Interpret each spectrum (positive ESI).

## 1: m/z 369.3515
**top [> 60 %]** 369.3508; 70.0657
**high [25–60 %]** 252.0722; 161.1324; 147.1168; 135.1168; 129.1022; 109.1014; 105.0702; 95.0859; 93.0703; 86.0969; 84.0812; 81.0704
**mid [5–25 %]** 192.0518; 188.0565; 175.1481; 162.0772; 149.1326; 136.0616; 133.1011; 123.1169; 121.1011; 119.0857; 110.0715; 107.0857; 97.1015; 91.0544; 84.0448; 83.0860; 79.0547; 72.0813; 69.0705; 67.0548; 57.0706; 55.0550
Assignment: Fragments with one fitting formula: 161.1324 C12H17+, 149.1326 C11H17+, 147.1168 C11H15+, 135.1168 C10H15+, 133.1011 C10H13+, 123.1169 C9H15+, 121.1011 C9H13+, 119.0857 C9H11+, 110.0715 C5H8N3+, 109.1014 C8H13+, 107.0857 C8H11+, 105.0702 C8H9+, 97.1015 C7H13+, 95.0859 C7H11+, 93.0703 C7H9+, 91.0544 C7H7+, 86.0969 C5H12N+, 84.0812 C5H10N+, 84.0448 C4H6NO+, 83.0860 C6H11+, 81.0704 C6H9+, 79.0547 C6H7+, 72.0813 C4H10N+, 70.0657 C4H8N+, 69.0705 C5H9+, 67.0548 C5H7+, 57.0706 C4H9+, 55.0550 C4H7+. Eluted at 1.5 min.

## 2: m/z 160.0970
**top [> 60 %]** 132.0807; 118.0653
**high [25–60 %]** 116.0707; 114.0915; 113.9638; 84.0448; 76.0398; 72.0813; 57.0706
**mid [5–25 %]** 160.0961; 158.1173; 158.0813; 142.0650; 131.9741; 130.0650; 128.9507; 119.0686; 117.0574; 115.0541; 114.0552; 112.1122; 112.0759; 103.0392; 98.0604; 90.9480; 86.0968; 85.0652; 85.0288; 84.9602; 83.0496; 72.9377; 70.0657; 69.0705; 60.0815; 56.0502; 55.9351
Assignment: Ion C7H14NO3+, likely [M+H]+ of C7H13NO3; structure open. Class: Carboxylic acids and derivatives. Confidence 0.99. Eluted at 1.5 min.
Peak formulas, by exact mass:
56.0502 = C3H6N+
57.0706 = C4H9+
60.0815 = C3H10N+
69.0705 = C5H9+ loss of C2H5NO3
70.0657 = C4H8N+ loss of C3H6O3
72.0813 = C4H10N+ loss of C3H4O3
76.0398 = C2H6NO2+ loss of C5H8O
83.0496 = C5H7O+ loss of C2H7NO2
84.0448 = C4H6NO+ loss of C3H8O2
85.0288 = C4H5O2+ loss of C3H9NO
85.0652 = C5H9O+ loss of C2H5NO2
86.0968 = C5H12N+ loss of C2H2O3
98.0604 = C5H8NO+ loss of C2H6O2
103.0392 = C4H7O3+ loss of C3H7N
112.0759 = C6H10NO+ loss of CH4O2
114.0552 = C5H8NO2+ loss of C2H6O
114.0915 = C6H12NO+ loss of CH2O2
116.0707 = C5H10NO2+ loss of C2H4O
160.0961 = C7H14NO3+ (precursor)

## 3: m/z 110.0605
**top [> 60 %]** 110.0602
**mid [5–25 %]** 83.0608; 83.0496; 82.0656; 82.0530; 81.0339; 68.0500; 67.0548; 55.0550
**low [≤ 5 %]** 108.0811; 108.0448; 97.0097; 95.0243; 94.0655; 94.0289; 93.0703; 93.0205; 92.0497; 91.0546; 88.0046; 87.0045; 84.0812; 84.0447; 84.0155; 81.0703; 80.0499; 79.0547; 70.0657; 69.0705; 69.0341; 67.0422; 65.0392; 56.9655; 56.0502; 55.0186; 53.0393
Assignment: Tentative composition C6H8NO+. Confidence 0.74. Eluted at 1.5 min.
Peak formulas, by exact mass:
53.0393 = C4H5+ loss of C2H3NO
55.0186 = C3H3O+ loss of C3H5N
55.0550 = C4H7+ loss of C2HNO
56.0502 = C3H6N+ loss of C3H2O
65.0392 = C5H5+ loss of CH3NO
67.0548 = C5H7+ loss of HNCO
68.0500 = C4H6N+ loss of C2H2O
69.0341 = C4H5O+ loss of C2H3N
80.0499 = C5H6N+ loss of CH2O
81.0339 = C5H5O+ loss of CH3N
82.0656 = C5H8N+ loss of CO
83.0496 = C5H7O+ loss of HCN
84.0447 = C4H6NO+ loss of C2H2
92.0497 = C6H6N+ loss of H2O
94.0289 = C5H4NO+ loss of CH4
110.0602 = C6H8NO+ (precursor)

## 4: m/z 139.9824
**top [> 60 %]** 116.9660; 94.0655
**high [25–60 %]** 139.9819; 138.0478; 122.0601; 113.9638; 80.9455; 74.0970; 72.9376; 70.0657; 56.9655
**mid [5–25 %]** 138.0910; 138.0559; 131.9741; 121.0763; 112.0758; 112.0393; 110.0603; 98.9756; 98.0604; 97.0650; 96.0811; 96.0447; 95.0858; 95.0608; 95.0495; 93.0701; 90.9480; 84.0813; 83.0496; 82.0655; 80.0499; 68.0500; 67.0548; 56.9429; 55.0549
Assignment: Reads as inorganic or metal-containing ion. A better scan would help confirm this. Confidence 0.78. Eluted at 1.5 min.

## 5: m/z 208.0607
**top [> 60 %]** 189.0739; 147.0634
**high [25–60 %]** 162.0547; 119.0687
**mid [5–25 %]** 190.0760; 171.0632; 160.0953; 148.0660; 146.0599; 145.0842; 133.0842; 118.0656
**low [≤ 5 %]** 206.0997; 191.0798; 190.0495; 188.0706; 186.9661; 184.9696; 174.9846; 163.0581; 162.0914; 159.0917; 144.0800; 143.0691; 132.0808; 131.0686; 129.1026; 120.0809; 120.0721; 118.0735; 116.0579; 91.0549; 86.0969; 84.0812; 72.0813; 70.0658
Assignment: Composition C10H10NO4+; not identified further. A better scan would help confirm this. Some main peaks are unassigned, so the spectrum may be mixed. Eluted at 1.5 min.

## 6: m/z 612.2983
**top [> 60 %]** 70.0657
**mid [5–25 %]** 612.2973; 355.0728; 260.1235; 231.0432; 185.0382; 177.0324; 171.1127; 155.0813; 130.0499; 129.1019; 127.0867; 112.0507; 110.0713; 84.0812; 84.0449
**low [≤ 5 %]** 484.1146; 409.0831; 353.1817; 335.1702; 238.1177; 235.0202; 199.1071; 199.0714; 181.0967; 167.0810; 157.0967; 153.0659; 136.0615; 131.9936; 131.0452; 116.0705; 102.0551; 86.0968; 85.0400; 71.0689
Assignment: Tentative composition C26H42N7O10+. Confidence 0.69. Eluted at 1.5 min.
Peak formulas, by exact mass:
70.0657 = C4H8N+
84.0449 = C4H6NO+
84.0812 = C5H10N+
102.0551 = C4H8NO2+
110.0713 = C5H8N3+
112.0507 = C4H6N3O+
127.0867 = C6H11N2O+
129.1019 = C6H13N2O+
130.0499 = C5H8NO3+
155.0813 = C7H11N2O2+
171.1127 = C8H15N2O2+
181.0967 = C9H13N2O2+
355.0728 = C7H13N7O10+•
612.2973 = C26H42N7O10+ (precursor)

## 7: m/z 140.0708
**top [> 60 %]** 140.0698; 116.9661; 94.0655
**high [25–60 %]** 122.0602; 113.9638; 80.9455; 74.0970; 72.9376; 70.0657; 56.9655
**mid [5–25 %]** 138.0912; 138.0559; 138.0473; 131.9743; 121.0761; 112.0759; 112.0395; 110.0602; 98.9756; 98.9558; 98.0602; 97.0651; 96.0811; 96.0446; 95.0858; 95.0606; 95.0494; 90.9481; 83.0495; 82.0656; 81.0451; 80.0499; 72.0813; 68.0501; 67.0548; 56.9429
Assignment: Composition C7H10NO2+; not identified further. Eluted at 1.5 min.

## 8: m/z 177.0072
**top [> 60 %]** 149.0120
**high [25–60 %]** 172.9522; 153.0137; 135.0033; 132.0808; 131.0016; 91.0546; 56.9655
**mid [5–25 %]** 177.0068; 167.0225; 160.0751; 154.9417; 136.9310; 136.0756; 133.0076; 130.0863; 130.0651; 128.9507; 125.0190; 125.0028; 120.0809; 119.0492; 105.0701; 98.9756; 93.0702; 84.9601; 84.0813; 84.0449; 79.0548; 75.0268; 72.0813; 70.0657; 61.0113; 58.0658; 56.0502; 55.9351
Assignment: Reads as iron adduct ion (FeC2H9N4O2+). Confidence 0.94. Eluted at 1.5 min.

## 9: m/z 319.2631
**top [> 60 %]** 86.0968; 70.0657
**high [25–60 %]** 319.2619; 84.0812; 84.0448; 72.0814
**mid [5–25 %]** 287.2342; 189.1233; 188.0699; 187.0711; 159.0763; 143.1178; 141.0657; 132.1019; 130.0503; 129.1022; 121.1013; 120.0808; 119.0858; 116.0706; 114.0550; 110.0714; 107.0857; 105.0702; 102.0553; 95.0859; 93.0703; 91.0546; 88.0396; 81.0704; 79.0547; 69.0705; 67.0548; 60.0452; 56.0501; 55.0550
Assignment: Fragments with one fitting formula: 121.1013 C9H13+, 119.0858 C9H11+, 116.0706 C5H10NO2+, 114.0550 C5H8NO2+, 110.0714 C5H8N3+, 107.0857 C8H11+, 105.0702 C8H9+, 102.0553 C4H8NO2+, 95.0859 C7H11+, 93.0703 C7H9+, 91.0546 C7H7+, 88.0396 C3H6NO2+, 86.0968 C5H12N+, 84.0812 C5H10N+, 84.0448 C4H6NO+, 81.0704 C6H9+, 79.0547 C6H7+, 72.0814 C4H10N+, 70.0657 C4H8N+, 69.0705 C5H9+, 67.0548 C5H7+, 60.0452 C2H6NO+, 56.0501 C3H6N+, 55.0550 C4H7+. Eluted at 1.5 min.

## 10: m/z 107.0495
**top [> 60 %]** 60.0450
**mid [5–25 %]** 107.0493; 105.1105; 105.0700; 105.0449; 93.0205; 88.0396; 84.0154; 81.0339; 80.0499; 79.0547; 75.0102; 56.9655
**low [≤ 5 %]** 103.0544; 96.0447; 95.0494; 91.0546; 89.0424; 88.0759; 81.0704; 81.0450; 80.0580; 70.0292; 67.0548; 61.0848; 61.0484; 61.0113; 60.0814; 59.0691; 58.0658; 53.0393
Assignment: Tentative composition C7H7O+. Possibly formed in the source. Some main peaks are unassigned, so the spectrum may be mixed. Eluted at 1.5 min.

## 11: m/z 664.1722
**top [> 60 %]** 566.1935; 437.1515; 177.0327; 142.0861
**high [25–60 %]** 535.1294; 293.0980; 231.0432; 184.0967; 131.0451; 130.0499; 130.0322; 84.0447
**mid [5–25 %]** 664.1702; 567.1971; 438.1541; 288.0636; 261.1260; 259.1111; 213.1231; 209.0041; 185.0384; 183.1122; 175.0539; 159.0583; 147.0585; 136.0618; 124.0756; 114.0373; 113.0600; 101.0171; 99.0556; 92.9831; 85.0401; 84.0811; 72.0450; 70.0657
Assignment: Fragments with one fitting formula: 130.0499 C5H8NO3+, 113.0600 C6H9O2+, 99.0556 C4H7N2O+, 85.0401 C3H5N2O+, 84.0811 C5H10N+, 84.0447 C4H6NO+, 72.0450 C3H6NO+, 70.0657 C4H8N+. Eluted at 1.5 min.

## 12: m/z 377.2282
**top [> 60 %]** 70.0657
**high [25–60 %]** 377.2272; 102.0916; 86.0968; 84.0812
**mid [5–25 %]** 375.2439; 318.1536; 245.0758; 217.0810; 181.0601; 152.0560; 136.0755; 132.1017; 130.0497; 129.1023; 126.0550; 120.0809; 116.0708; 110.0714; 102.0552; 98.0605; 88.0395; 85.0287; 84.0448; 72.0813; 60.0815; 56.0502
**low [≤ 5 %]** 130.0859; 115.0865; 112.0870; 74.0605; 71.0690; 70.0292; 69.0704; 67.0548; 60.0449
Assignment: Ranked ion formulas (unconfirmed): C17H33N2O7+ (85% of fragment height). Fragments with one fitting formula: 130.0497 C5H8NO3+, 129.1023 C6H13N2O+, 126.0550 C6H8NO2+, 120.0809 C8H10N+, 116.0708 C5H10NO2+, 110.0714 C5H8N3+, 102.0916 C5H12NO+, 102.0552 C4H8NO2+, 98.0605 C5H8NO+, 88.0395 C3H6NO2+, 86.0968 C5H12N+, 85.0287 C4H5O2+, 84.0812 C5H10N+, 84.0448 C4H6NO+, 72.0813 C4H10N+, 70.0657 C4H8N+, 60.0815 C3H10N+, 56.0502 C3H6N+. Eluted at 1.5 min.

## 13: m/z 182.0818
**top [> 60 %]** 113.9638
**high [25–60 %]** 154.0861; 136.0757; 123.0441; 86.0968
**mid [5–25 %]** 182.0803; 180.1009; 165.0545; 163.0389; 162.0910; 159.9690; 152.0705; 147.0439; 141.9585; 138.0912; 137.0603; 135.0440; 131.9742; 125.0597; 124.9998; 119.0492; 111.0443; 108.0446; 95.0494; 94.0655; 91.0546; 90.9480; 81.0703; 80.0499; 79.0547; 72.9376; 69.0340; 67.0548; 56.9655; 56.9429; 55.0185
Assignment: Tentative composition C9H12NO3+. Confidence 0.65. Eluted at 1.5 min.
Peak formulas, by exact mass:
55.0185 = C3H3O+
67.0548 = C5H7+
69.0340 = C4H5O+
79.0547 = C6H7+
80.0499 = C5H6N+
81.0703 = C6H9+
91.0546 = C7H7+ loss of C2H5NO3
94.0655 = C6H8N+ loss of C3H4O3
95.0494 = C6H7O+ loss of C3H5NO2
108.0446 = C6H6NO+ loss of C3H6O2
111.0443 = C6H7O2+ loss of C3H5NO
119.0492 = C8H7O+ loss of CH5NO2
123.0441 = C7H7O2+ loss of C2H5NO
125.0597 = C7H9O2+ loss of C2H3NO
135.0440 = C8H7O2+ loss of CH5NO
136.0757 = C8H10NO+ loss of CH2O2
137.0603 = C8H9O2+ loss of CH3NO
138.0912 = C8H12NO+ loss of CO2
147.0439 = C9H7O2+ loss of H2O + NH3
152.0705 = C8H10NO2+ loss of CH2O
154.0861 = C8H12NO2+ loss of CO
165.0545 = C9H9O3+ loss of NH3
182.0803 = C9H12NO3+ (precursor)

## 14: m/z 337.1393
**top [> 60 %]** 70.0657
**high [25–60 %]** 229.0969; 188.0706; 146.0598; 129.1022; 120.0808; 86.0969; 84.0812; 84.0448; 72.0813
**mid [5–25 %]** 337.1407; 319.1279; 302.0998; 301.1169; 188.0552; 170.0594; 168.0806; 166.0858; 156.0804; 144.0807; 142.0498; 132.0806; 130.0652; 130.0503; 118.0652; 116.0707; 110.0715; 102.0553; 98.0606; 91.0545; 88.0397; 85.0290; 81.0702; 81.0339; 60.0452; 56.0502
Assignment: Ranked ion formulas (unconfirmed): C16H21N2O6+ (87% of fragment height). Top candidate: [M+H]+ of C16H20N2O6. If C16H21N2O6+: fragment formulas: 229.0969 C13H13N2O2+, 188.0706 C11H10NO2+, 188.0552 C7H10NO5+, 168.0806 C12H10N+, 166.0858 C9H12NO2+, 156.0804 C11H10N+, 146.0598 C9H8NO+, 144.0807 C10H10N+, 142.0498 C6H8NO3+, 132.0806 C9H10N+, 130.0652 C9H8N+, 130.0503 C5H8NO3+, 129.1022 C6H13N2O+, 120.0808 C8H10N+, 118.0652 C8H8N+, 116.0707 C5H10NO2+, 102.0553 C4H8NO2+, 98.0606 C5H8NO+, 91.0545 C7H7+, 88.0397 C3H6NO2+, 86.0969 C5H12N+, 85.0290 C4H5O2+, 84.0812 C5H10N+, 84.0448 C4H6NO+, 81.0702 C6H9+, 81.0339 C5H5O+, 72.0813 C4H10N+, 70.0657 C4H8N+, 60.0452 C2H6NO+, 56.0502 C3H6N+. Eluted at 1.5 min.

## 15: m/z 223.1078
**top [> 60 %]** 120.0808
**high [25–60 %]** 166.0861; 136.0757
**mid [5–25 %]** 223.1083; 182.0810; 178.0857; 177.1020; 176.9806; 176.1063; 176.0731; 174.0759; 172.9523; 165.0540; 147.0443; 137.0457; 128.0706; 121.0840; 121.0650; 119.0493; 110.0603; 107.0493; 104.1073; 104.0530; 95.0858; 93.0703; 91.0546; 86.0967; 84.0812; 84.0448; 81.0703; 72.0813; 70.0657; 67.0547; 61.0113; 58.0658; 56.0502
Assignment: [M+H]+ of C11H14N2O3; probably Glycyl-phenylalanine, NCC(=O)NC(Cc1ccccc1)C(=O)O or a near isomer. Class: Carboxylic acids and derivatives. Confidence 0.84. Eluted at 1.5 min.
Peak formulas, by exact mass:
56.0502 = C3H6N+
58.0658 = C3H8N+
67.0547 = C5H7+
70.0657 = C4H8N+
72.0813 = C4H10N+
81.0703 = C6H9+
84.0448 = C4H6NO+
84.0812 = C5H10N+
86.0967 = C5H12N+
91.0546 = C7H7+
93.0703 = C7H9+
95.0858 = C7H11+
107.0493 = C7H7O+
110.0603 = C6H8NO+
119.0493 = C8H7O+
120.0808 = C8H10N+
121.0650 = C8H9O+
128.0706 = C6H10NO2+ loss of C5H5NO
136.0757 = C8H10NO+ loss of C3H5NO2
147.0443 = C9H7O2+ loss of C2H8N2O
165.0540 = C9H9O3+ loss of C2H6N2
166.0861 = C9H12NO2+ loss of C2H3NO
177.1020 = C10H13N2O+ loss of CH2O2
178.0857 = C10H12NO2+ loss of CH3NO
182.0810 = C9H12NO3+ loss of C2H3N
223.1083 = C11H15N2O3+ (precursor)
Candidates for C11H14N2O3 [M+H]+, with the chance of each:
Glycyl-phenylalanine, NCC(=O)NC(Cc1ccccc1)C(=O)O (0.84)
none of these (0.16)

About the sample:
Species: Mus musculus
Mass spectrometer: Q Exactive Plus
Time: 17 days after infection
Material: liver
Health: acute Chagas disease
Method: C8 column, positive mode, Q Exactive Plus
Treatment: infected, vehicle (water)
Strain: C3H/HeJ
Dataset: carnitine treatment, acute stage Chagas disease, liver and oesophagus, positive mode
